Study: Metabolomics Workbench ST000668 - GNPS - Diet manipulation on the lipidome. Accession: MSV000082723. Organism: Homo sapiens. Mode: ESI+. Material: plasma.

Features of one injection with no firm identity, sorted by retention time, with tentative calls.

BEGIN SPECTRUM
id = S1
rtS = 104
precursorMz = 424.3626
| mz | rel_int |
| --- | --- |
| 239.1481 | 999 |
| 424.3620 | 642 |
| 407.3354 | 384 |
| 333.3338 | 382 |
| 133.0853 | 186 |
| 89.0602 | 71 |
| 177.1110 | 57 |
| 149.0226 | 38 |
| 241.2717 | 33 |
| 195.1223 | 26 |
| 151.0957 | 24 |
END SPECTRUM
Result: Likely Laureth-5, CCCCCCCCCCCCOCCOCCOCCOCCOCCO or a close isomer (C22H46O6, [M+NH4]+). Class: Organooxygen compounds. Estimated probability 0.76.
Possible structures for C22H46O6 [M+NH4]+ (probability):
  Laureth-5, CCCCCCCCCCCCOCCOCCOCCOCCOCCO: 0.76
  CCCCCCCCCCC(C)OCCOCCOCCOCCOCCO: 0.04
  none of these: 0.20
Peaks:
  m/z 424.3620 precursor
  m/z 407.3354 C22H47O6+ (NH3 lost)
  m/z 239.1481 C10H23O6+

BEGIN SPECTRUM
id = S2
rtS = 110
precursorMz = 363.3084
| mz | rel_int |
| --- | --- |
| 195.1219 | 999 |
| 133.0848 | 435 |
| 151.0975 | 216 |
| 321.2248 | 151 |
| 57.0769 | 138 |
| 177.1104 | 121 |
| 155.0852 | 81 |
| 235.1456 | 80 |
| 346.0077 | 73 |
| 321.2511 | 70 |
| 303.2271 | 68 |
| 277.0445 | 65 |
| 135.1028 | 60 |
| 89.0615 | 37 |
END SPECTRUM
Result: [M+H]+ of C20H42O5; a weak lead is 3,6,9,12-Tetraoxatetracosan-1-ol, CCCCCCCCCCCCOCCOCCOCCOCCO or something close to it. Class: Organooxygen compounds. A better scan would help confirm this. Estimated probability 0.69.
Possible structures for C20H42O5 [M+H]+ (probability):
  3,6,9,12-Tetraoxatetracosan-1-ol, CCCCCCCCCCCCOCCOCCOCCOCCO: 0.26
  none of these: 0.74
Peaks:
  m/z 195.1219 C8H19O5+

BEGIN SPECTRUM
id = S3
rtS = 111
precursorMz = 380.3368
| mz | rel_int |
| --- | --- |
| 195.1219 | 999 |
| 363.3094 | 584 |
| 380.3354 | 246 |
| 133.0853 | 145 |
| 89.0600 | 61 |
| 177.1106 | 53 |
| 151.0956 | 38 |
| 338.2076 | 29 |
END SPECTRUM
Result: Likely 3,6,9,12-Tetraoxatetracosan-1-ol, CCCCCCCCCCCCOCCOCCOCCOCCO or a close isomer (C20H42O5, [M+NH4]+). Class: Organooxygen compounds. Estimated probability 0.79.
Possible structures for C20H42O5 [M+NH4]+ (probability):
  3,6,9,12-Tetraoxatetracosan-1-ol, CCCCCCCCCCCCOCCOCCOCCOCCO: 0.79
  2-[2-[2-[2-(3-methylundecoxy)ethoxy]ethoxy]ethoxy]ethanol, CCCCCCCCC(C)CCOCCOCCOCCOCCO: 0.04
  none of these: 0.17
Peaks:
  m/z 380.3354 precursor
  m/z 363.3094 C20H43O5+ (NH3 lost)
  m/z 195.1219 C8H19O5+

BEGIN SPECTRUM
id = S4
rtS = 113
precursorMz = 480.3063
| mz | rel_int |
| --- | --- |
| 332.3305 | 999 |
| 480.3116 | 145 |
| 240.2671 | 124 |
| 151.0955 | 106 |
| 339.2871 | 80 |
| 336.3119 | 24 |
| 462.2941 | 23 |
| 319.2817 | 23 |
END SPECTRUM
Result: Composition C23H47NO7P+; not identified further. A better scan would help confirm this.

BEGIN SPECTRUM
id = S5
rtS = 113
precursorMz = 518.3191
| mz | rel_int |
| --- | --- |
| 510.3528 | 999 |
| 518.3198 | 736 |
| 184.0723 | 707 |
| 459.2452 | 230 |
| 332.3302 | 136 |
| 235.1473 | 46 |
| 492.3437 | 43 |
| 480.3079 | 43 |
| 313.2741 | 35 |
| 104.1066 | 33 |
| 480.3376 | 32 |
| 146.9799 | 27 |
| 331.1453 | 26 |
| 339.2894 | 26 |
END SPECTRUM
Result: Composition C24H50NNaO7P+; not identified further. Class: Glycerophospholipids. Estimated probability 0.98.
Peaks:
  m/z 518.3198 precursor
  m/z 459.2452 C21H41NaO7P+ (C3H9N lost)
  m/z 332.3302 C23H42N+
  m/z 235.1473 C18H19+

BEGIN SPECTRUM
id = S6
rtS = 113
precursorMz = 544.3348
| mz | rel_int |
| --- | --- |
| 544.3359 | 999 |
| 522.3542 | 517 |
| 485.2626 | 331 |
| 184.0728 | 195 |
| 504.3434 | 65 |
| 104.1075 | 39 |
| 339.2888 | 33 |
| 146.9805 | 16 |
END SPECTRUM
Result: Composition C26H52NNaO7P+; not identified further. Class: Glycerophospholipids. Estimated probability 0.99.
Peaks:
  m/z 544.3359 precursor
  m/z 485.2626 C23H43NaO7P+ (C3H9N lost)
  m/z 339.2888 C21H39O3+
  m/z 104.1075 C5H14NO+

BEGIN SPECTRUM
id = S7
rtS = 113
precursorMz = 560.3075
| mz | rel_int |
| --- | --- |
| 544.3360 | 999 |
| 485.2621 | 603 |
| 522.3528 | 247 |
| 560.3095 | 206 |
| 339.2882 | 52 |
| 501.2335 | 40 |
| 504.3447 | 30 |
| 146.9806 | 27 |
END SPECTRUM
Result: Composition C26H52KNO7P+; not identified further. This ion alone may not settle the call. Some main peaks are unassigned, so the spectrum may be mixed.

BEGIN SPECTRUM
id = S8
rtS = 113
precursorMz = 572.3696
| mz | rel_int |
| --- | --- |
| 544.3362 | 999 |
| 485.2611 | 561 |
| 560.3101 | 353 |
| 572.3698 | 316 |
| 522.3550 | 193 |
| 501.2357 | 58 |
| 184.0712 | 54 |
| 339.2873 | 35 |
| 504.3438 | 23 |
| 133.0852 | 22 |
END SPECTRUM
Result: C30H55NO7P+; most likely C30H54NO7P as [M+H]+. No structure assigned. Class: Glycerophospholipids. Estimated probability 0.80.
Peaks:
  m/z 572.3698 precursor
  m/z 544.3362 C28H51NO7P+ (C2H4 lost)
  m/z 522.3550 C26H53NO7P+ (C4H2 lost)

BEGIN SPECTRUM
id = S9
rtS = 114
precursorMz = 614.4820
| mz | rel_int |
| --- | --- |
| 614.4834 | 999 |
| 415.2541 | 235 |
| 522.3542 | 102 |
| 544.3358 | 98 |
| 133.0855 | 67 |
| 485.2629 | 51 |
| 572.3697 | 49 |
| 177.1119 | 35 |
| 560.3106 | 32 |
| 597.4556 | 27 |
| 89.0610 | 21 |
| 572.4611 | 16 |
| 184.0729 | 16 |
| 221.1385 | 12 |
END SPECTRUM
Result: C31H68NO10+; most likely C31H64O10 as [M+NH4]+. No structure assigned. A better scan would help confirm this. Estimated probability 0.88.
Possible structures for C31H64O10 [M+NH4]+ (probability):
  CCCCCCCCCCCC(C)OCCOCCOCCOCCOCCOCCOCCOCCOCCO (in silico): 0.06
  CCCCCCCCCCCCCOCCOCCOCCOCCOCCOCCOCCOCCOCCO: 0.05
  CCCCCCCC(CCCCC)OCCOCCOCCOCCOCCOCCOCCOCCOCCO: 0.03
  CC(C)CCCCCCCCCCOCCOCCOCCOCCOCCOCCOCCOCCOCCO: 0.03
  none of these: 0.83
Peaks:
  m/z 614.4834 precursor
  m/z 597.4556 C31H65O10+ (NH3 lost)
  m/z 415.2541 C18H39O10+
  m/z 221.1385 C10H21O5+
  m/z 177.1119 C8H17O4+
  m/z 133.0855 C6H13O3+

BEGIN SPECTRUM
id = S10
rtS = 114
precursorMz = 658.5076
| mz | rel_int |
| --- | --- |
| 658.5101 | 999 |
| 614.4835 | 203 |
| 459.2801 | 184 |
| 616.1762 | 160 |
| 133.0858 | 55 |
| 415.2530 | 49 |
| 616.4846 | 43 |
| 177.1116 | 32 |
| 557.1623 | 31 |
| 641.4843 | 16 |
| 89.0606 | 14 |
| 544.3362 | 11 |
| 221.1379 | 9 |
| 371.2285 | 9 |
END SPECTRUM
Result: Tentative composition C33H72NO11+. A better scan would help confirm this.

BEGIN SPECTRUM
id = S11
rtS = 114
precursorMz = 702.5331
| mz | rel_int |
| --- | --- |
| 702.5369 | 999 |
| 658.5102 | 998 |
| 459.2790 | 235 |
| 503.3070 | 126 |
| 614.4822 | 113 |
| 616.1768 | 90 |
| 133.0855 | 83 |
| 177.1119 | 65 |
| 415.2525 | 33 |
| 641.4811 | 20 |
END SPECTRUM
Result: Tentative composition C35H76NO12+. This spectrum alone may not be enough to confirm it.

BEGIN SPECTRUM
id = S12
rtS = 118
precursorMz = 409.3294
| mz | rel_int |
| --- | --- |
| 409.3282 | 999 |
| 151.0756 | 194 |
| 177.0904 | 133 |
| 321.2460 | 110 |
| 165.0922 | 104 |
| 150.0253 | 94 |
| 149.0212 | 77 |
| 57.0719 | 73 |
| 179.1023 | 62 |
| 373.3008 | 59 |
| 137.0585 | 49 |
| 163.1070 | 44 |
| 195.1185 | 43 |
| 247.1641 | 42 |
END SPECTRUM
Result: Tentative composition C25H45O4+.

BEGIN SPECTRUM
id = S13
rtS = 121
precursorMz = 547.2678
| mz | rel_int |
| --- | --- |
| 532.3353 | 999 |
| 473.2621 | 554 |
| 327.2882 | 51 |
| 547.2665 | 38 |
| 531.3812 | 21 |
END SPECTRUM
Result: Tentative composition C25H45N2O7P2+. This ion alone may not settle the call. Some main peaks are unassigned, so the spectrum may be mixed.

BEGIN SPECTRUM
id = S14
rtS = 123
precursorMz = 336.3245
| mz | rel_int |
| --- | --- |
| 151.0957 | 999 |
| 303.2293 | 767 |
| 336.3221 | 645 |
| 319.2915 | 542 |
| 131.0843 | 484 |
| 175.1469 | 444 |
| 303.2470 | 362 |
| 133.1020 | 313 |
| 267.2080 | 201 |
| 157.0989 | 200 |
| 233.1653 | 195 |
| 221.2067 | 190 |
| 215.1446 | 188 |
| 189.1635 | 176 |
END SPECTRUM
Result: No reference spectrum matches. No formula scored well.

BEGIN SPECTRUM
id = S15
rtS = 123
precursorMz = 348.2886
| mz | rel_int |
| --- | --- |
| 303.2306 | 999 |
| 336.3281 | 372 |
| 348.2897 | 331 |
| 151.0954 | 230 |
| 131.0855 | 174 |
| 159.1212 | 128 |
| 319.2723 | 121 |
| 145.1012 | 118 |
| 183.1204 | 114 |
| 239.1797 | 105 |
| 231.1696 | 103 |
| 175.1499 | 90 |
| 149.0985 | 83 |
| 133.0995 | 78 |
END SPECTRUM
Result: Tentative composition C22H38NO2+. A better scan would help confirm this. Estimated probability 0.82.
Peaks:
  m/z 348.2897 precursor
  m/z 303.2306 C20H31O2+ (C2H7N lost)
  m/z 145.1012 C11H13+
  m/z 131.0855 C10H11+

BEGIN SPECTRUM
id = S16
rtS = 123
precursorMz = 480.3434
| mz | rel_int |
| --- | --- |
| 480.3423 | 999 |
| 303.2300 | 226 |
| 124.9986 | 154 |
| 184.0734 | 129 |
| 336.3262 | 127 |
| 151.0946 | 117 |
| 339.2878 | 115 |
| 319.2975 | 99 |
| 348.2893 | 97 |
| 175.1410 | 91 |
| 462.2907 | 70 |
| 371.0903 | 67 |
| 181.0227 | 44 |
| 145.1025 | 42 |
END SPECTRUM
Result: A weak lead: LPC O-16:1, C24H50NO6P, [M+H]+. Estimated probability 0.58.
Peaks:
  m/z 480.3423 precursor
  m/z 348.2893 C22H38NO2+
  m/z 339.2878 C21H39O3+
  m/z 336.3262 C22H42NO+
  m/z 319.2975 C22H39O+
  m/z 184.0734 C5H15NO4P+
  m/z 124.9986 C2H6O4P+

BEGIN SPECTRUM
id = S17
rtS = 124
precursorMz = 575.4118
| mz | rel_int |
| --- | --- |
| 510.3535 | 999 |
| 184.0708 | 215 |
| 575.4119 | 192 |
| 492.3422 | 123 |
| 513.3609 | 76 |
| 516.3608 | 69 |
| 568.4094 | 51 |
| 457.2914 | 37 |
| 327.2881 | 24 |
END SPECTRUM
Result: C29H60NaO9+; most likely C29H60O9 as [M+Na]+. No structure assigned. This ion alone may not settle the call. Estimated probability 0.78.

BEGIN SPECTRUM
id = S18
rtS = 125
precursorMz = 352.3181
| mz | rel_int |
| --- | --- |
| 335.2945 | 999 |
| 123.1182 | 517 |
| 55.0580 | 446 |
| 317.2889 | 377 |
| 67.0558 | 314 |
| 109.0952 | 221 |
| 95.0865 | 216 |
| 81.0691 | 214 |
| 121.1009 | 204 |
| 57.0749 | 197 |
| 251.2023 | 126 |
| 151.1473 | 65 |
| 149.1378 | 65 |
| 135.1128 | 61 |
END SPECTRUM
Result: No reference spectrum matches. No formula scored well. Low-mass fragments fit 151.1473 C11H19+, 121.1009 C9H13+, 81.0691 C6H9+.

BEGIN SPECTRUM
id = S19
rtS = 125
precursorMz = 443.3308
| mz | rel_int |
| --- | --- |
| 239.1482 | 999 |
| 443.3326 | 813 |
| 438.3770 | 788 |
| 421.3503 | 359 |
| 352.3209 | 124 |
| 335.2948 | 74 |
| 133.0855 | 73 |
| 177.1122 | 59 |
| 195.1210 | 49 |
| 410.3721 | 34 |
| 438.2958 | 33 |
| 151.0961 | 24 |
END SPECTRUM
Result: Composition C23H48NaO6+; not identified further. This ion alone may not settle the call.

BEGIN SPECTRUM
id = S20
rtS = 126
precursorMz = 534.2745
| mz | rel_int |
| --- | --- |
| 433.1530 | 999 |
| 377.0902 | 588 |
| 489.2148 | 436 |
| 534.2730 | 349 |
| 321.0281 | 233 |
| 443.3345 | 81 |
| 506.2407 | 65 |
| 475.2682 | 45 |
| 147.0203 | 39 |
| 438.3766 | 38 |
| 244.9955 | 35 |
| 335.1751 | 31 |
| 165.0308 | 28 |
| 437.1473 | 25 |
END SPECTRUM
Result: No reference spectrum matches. Candidate ion formulas, none certain: C29H41KN3O4+ 0.45. Losses from the precursor: C2H7N to 489.2148.

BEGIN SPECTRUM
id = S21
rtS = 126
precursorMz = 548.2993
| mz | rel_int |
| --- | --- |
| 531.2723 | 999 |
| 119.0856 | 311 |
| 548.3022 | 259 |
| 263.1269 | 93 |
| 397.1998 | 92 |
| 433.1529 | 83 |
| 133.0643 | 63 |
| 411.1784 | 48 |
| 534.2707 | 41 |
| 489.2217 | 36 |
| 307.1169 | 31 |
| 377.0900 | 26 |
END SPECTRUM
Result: C33H42NO6+; most likely C33H38O6 as [M+NH4]+. No structure assigned. Estimated probability 0.90.
Peaks:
  m/z 548.3022 precursor
  m/z 531.2723 C33H39O6+ (NH3 lost)
  m/z 411.1784 C24H27O6+
  m/z 397.1998 C24H29O5+
  m/z 263.1269 C15H19O4+
  m/z 133.0643 C9H9O+
  m/z 119.0856 C9H11+

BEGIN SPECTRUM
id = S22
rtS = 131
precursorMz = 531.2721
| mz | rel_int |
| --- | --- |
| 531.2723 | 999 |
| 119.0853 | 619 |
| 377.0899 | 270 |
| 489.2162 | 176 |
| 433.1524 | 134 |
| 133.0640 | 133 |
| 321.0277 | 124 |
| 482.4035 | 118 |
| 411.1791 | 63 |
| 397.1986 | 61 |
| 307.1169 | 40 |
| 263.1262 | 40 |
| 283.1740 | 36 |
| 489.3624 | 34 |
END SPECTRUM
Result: Tentative composition C33H39O6+. This ion alone may not settle the call.

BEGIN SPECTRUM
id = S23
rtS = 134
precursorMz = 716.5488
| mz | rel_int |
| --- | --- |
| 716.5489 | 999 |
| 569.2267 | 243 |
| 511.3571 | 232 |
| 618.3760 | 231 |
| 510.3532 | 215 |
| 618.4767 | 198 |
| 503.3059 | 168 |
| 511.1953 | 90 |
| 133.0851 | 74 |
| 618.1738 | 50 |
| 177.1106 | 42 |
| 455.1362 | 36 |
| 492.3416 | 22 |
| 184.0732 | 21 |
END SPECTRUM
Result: Tentative composition C36H78NO12+. A better scan would help confirm this.

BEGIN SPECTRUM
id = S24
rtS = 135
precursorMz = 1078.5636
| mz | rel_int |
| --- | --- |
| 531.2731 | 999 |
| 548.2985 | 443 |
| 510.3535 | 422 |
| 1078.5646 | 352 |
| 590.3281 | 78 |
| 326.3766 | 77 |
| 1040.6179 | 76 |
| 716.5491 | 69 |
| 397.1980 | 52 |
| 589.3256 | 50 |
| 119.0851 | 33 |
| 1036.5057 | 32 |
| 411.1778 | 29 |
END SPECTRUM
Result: Tentative composition C66H80NO12+. This ion alone may not settle the call. Some main peaks are unassigned, so the spectrum may be mixed.

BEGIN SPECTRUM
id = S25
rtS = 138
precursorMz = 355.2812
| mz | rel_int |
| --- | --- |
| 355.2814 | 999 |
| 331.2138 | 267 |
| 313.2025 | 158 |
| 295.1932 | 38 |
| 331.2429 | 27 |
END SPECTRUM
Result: Composition C19H40NaO4+; not identified further. This ion alone may not settle the call.

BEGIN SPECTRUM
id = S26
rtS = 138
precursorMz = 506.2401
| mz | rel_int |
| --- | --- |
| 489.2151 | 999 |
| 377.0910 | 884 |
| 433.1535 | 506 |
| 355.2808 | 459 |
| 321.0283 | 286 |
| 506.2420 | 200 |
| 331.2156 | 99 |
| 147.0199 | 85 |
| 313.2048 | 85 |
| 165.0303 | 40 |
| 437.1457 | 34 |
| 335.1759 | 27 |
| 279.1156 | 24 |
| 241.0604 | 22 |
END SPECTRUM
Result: C23H42NO7P2+; most likely C23H38O7P2 as [M+NH4]+. No structure assigned. Estimated probability 0.79.
Possible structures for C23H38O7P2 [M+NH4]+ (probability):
  CC(C)(C)c1cc(C(C)(C)C)c(OP2OCC3(CO2)COP(=O)(O)OC3)c(C(C)(C)C)c1 (in silico): 0.18
  none of these: 0.82
Peaks:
  m/z 506.2420 precursor
  m/z 489.2151 C23H39O7P2+ (NH3 lost)
  m/z 433.1535 C19H31O7P2+ (C4H11N lost)
  m/z 377.0910 C15H23O7P2+
  m/z 355.2808 C21H39O4+
  m/z 321.0283 C11H15O7P2+
  m/z 165.0303 C5H10O4P+
  m/z 147.0199 C5H8O3P+

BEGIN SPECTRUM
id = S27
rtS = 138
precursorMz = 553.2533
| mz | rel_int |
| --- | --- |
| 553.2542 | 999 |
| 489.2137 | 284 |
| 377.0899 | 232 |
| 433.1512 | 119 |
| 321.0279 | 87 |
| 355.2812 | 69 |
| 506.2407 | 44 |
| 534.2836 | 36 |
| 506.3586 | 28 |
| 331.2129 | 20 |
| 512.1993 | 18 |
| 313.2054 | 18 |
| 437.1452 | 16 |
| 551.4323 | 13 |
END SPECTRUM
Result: Tentative composition C33H38NaO6+. This ion alone may not settle the call.

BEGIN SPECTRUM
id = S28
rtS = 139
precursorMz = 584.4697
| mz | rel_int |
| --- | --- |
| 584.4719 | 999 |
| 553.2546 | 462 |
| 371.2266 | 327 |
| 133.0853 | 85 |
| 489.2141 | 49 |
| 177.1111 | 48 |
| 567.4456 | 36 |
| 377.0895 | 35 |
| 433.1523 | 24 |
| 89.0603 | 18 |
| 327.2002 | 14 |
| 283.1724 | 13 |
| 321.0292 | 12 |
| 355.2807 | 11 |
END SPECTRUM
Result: Tentative composition C30H66NO9+.

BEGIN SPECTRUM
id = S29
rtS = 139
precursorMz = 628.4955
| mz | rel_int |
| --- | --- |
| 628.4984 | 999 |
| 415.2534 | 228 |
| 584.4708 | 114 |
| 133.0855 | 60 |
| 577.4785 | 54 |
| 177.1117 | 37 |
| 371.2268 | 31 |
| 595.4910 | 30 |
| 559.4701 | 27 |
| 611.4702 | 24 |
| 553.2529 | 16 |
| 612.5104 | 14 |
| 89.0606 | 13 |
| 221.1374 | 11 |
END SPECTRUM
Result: Tentative composition C32H70NO10+. Estimated probability 0.64.
Possible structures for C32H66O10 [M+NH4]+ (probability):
  CCCCCCCCCCCCCCOCCOCCOCCOCCOCCOCCOCCOCCOCCO: 0.24
  CCCCCCCCCCCCC(C)OCCOCCOCCOCCOCCOCCOCCOCCOCCO (in silico): 0.04
  none of these: 0.72
Peaks:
  m/z 628.4984 precursor
  m/z 611.4702 C32H67O10+ (NH3 lost)
  m/z 415.2534 C18H39O10+
  m/z 371.2268 C16H35O9+
  m/z 221.1374 C10H21O5+
  m/z 177.1117 C8H17O4+
  m/z 133.0855 C6H13O3+
